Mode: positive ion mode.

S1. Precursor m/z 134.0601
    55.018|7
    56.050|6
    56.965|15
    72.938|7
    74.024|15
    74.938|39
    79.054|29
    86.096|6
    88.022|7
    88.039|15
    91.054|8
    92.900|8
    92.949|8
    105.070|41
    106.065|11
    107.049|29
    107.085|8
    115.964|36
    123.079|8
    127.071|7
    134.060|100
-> Best ion formula, uncertain: C8H8NO+. Elutes at 119 s.

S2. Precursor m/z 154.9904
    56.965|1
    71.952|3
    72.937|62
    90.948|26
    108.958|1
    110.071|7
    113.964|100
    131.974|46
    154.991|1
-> Likely inorganic or metal-containing ion. Elutes at 121 s.

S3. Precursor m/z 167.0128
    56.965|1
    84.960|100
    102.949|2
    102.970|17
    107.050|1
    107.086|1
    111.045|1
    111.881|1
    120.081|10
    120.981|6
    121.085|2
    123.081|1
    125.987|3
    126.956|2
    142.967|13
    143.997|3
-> Reads as calcium adduct ion (CaC5H7N2O2+). Elutes at 119 s.

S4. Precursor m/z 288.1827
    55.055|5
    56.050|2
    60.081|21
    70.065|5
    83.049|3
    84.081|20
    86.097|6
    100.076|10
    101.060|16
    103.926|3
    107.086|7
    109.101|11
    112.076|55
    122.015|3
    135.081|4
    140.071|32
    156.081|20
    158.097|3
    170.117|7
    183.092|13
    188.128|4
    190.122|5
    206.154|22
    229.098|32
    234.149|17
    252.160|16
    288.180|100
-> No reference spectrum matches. No confident formula. Small ions: 140.071 C7H10NO2+, 112.076 C6H10NO+, 109.101 C8H13+, 107.086 C8H11+, 100.076 C5H10NO+, 86.097 C5H12N+, 84.081 C5H10N+, 83.049 C5H7O+, 70.065 C4H8N+, 60.081 C3H10N+, 55.055 C4H7+. Possible markers: 84.081 (lysine or pipecolate immonium). Elutes at 122 s.

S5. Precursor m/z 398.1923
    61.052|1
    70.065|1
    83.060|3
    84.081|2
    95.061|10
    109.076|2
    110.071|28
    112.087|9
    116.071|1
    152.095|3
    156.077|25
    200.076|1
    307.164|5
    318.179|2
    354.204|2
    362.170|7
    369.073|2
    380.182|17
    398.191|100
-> Ion C18H28N3O7+, likely [M+H]+ of C18H27N3O7; structure open. A better scan would help confirm this. Elutes at 119 s.
Peaks: 70.065 C4H8N+ | 83.060 C4H7N2+ | 84.081 C5H10N+ | 95.061 C5H7N2+ | 109.076 C6H9N2+ | 110.071 C5H8N3+ | 112.087 C5H10N3+ | 116.071 C5H10NO2+ | 152.095 C8H12N2O+• | 156.077 C6H10N3O2+ | 200.076 C5H14NO7+ | 362.170 C18H24N3O5+ loss of 2 H2O | 380.182 C18H26N3O6+ loss of H2O | 398.191 C18H28N3O7+ precursor

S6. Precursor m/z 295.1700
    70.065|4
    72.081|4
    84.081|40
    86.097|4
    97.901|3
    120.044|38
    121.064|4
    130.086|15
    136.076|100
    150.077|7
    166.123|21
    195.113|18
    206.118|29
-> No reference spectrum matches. No confident formula. Small ions: 130.086 C6H12NO2+, 84.081 C5H10N+. Possible markers: 84.081 (lysine or pipecolate immonium). Elutes at 116 s.

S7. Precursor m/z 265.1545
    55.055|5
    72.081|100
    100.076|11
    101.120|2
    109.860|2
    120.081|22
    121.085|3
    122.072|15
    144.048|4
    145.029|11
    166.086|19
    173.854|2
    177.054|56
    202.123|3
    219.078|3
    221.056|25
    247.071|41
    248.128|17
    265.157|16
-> Tentatively Valylphenylalanine, CC(C)C(N)C(=O)NC(Cc1ccccc1)C(=O)O or a related isomer (C14H20N2O3, [M+H]+). Elutes at 116 s.
Possible structures for C14H20N2O3 [M+H]+ (probability): Valylphenylalanine, CC(C)C(N)C(=O)NC(Cc1ccccc1)C(=O)O (50%) | not listed (50%)
Peaks: 55.055 C4H7+ | 72.081 C4H10N+ | 100.076 C5H10NO+ | 120.081 C8H10N+ | 122.072 C8H10O+• | 145.029 C9H5O2+ | 166.086 C9H12NO2+ loss of C5H9NO | 177.054 C10H9O3+ loss of C4H12N2 | 248.128 C14H18NO3+ loss of NH3 | 265.157 C14H21N2O3+ precursor

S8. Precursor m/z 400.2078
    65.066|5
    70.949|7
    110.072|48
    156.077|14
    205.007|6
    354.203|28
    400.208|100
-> Best ion formula, uncertain: C18H30N3O7+. Another ion of the same compound would help confirm this. Elutes at 114 s.
Peaks: 110.072 C5H8N3+ | 156.077 C6H10N3O2+ | 354.203 C17H28N3O5+ loss of CH2O2 | 400.208 C18H30N3O7+ precursor

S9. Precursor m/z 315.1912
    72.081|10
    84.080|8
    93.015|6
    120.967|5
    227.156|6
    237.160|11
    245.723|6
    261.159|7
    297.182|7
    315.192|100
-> Best ion formula, uncertain: C15H27N2O5+. Elutes at 113 s.
Peaks: 72.081 C4H10N+ | 84.080 C5H10N+ | 237.160 C13H21N2O2+ loss of C2H6O3 | 297.182 C15H25N2O4+ loss of H2O | 315.192 C15H27N2O5+ precursor

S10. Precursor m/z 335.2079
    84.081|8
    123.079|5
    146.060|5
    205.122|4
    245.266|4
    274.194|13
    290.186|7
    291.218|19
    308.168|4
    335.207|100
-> Ion C17H27N4O3+, likely [M+H]+ of C17H26N4O3; structure open. Elutes at 116 s.
Peaks: 84.081 C5H10N+ | 123.079 C6H9N3+• | 146.060 C9H8NO+ | 205.122 C13H17O2+ | 290.186 C16H24N3O2+ loss of CH3NO | 291.218 C16H27N4O+ loss of CO2 | 335.207 C17H27N4O3+ precursor

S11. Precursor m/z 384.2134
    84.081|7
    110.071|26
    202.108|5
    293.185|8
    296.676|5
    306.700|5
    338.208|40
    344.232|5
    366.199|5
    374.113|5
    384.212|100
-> Ion C18H30N3O6+, likely [M+H]+ of C18H29N3O6; structure open. A better scan would help confirm this. Elutes at 122 s.
Possible structures for C18H29N3O6 [M+H]+ (probability): O=C(O)CCCCCCCCCC(O)C(=O)NC(Cc1cnc[nH]1)C(=O)O (in silico) (10%) | not listed (90%)
Peaks: 84.081 C5H10N+ | 110.071 C5H8N3+ | 202.108 C9H16NO4+ | 293.185 C16H25N2O3+ loss of C2H5NO3 | 338.208 C17H28N3O4+ loss of CH2O2 | 384.212 C18H30N3O6+ precursor

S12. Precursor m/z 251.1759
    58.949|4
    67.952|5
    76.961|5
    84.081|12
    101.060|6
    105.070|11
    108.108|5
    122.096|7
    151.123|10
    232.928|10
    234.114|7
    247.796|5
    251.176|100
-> Best ion formula, uncertain: C14H23N2O2+. A better scan would help confirm this. Elutes at 119 s.
Peaks: 84.081 C5H10N+ | 101.060 C5H9O2+ | 105.070 C8H9+ | 122.096 C8H12N+ | 151.123 C9H15N2+ | 251.176 C14H23N2O2+ precursor

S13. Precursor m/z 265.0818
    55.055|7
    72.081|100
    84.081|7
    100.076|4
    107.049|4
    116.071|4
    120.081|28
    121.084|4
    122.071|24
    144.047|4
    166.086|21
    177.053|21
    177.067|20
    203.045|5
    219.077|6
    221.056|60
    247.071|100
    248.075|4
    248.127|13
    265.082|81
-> Best ion formula, uncertain: C12H13N2O5+. Elutes at 118 s.
Peaks: 55.055 C4H7+ | 120.081 C8H10N+ | 166.086 C9H12NO2+ loss of C3HNO3 | 177.067 C9H9N2O2+ loss of C3H4O3 | 203.045 C10H7N2O3+ loss of C2H6O2 | 219.077 C11H11N2O3+ loss of CH2O2 | 221.056 C10H9N2O4+ loss of C2H4O | 247.071 C12H11N2O4+ loss of H2O | 265.082 C12H13N2O5+ precursor

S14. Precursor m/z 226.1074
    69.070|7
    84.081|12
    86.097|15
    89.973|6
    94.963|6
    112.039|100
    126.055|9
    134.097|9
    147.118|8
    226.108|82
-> Best ion formula, uncertain: C11H16NO4+. A better scan would help confirm this. Elutes at 116 s.
Peaks: 69.070 C5H9+ | 84.081 C5H10N+ | 86.097 C5H12N+ | 112.039 C5H6NO2+ | 126.055 C6H8NO2+ | 134.097 C9H12N+ loss of C2H4O4 | 226.108 C11H16NO4+ precursor

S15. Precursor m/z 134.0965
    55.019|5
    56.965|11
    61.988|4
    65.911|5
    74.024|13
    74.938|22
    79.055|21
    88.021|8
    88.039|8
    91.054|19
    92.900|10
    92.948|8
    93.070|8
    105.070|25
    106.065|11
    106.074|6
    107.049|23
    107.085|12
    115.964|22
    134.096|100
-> The ion is C9H12N+. May be an in-source fragment. Elutes at 118 s.

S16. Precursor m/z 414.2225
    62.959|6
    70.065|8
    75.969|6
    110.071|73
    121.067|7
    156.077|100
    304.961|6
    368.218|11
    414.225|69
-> Ion C19H32N3O7+, likely [M+H]+ of C19H31N3O7; structure open. Likely class: Carboxylic acids and derivatives. Elutes at 113 s.
Peaks: 70.065 C4H8N+ | 110.071 C5H8N3+ | 156.077 C6H10N3O2+ | 368.218 C18H30N3O5+ loss of CH2O2 | 414.225 C19H32N3O7+ precursor

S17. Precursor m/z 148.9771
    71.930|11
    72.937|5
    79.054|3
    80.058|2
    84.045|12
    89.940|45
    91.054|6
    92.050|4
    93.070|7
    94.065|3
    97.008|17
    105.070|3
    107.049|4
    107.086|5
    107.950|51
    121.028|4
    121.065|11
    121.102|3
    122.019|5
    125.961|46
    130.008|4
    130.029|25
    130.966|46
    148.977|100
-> Reads as iron adduct ion (FeC2H7NO3+). Elutes at 122 s.

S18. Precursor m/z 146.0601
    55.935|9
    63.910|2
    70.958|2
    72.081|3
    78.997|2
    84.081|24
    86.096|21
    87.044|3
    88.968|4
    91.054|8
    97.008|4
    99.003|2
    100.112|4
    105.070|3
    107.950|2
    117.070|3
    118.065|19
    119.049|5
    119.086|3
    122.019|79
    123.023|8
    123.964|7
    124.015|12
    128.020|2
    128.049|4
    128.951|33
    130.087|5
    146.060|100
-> The ion is C9H8NO+. A better scan would help confirm this. Much of the strong signal is not assigned to this ion. Elutes at 121 s.

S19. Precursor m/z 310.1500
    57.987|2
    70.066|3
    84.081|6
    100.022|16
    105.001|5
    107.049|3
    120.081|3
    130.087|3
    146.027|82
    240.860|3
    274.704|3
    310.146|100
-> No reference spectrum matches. Tentative formulas, best first: C13H28NO3S2+ (89% of fragment height). Small ions: 84.081 C5H10N+. Elutes at 115 s.

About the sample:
Source: Mus musculus
MS platform: Q Exactive
Study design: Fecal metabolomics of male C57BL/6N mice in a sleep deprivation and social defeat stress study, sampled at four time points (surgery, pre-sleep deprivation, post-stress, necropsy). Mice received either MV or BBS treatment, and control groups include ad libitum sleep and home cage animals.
This injection: time: surgery; method: C18 reverse phase, positive mode, Q Exactive; material: stool; strain: C57BL/6N; latitude and longitude as deposited: 42.06 N, 87.67 W; extract: methanol-water (1:1); treatment: BBS (control); sleep: sleep deprivation
Data set: ONR Primary - Stool
Repository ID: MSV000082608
